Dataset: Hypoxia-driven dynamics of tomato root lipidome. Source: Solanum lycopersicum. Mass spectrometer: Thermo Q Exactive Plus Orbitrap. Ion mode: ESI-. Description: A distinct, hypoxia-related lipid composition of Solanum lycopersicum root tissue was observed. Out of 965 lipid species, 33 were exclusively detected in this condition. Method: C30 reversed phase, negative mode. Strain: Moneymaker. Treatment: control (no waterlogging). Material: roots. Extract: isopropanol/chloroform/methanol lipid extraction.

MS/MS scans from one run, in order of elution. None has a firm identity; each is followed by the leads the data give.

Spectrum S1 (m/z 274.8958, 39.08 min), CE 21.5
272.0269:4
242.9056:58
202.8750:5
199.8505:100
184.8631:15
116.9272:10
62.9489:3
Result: Likely inorganic or metal-containing ion. (p = 0.80)

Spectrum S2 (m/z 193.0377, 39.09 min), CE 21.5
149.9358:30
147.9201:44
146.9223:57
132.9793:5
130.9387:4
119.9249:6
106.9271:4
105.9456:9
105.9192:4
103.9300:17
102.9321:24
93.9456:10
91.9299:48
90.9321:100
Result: Likely inorganic or metal-containing ion. (p = 0.80) The spectrum may be mixed.

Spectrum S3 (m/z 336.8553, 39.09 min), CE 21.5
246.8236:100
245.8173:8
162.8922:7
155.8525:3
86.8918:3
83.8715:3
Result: Likely inorganic or metal-containing ion. (p = 0.80)

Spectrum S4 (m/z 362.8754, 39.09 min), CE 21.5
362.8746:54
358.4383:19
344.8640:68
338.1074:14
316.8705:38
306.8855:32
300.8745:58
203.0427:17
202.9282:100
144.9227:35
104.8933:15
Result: Likely inorganic or metal-containing ion. (p = 0.80)

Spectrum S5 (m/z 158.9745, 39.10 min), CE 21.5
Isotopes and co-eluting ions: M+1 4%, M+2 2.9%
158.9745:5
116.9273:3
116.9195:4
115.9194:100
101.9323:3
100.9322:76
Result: Likely inorganic or metal-containing ion. (p = 0.80)

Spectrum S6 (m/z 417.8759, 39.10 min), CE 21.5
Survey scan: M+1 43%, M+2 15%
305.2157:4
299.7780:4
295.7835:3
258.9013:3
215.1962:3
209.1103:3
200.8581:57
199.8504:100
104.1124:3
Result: Likely inorganic or metal-containing ion. (p = 0.80)

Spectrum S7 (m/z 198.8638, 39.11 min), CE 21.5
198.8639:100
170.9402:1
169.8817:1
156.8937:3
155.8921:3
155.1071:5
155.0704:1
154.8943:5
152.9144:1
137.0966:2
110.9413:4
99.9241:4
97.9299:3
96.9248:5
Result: Likely inorganic or metal-containing ion. (p = 0.80)

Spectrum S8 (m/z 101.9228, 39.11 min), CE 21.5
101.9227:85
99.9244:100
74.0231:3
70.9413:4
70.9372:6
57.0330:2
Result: Likely inorganic or metal-containing ion. A better scan would help confirm this. (p = 0.78) The spectrum may be mixed.
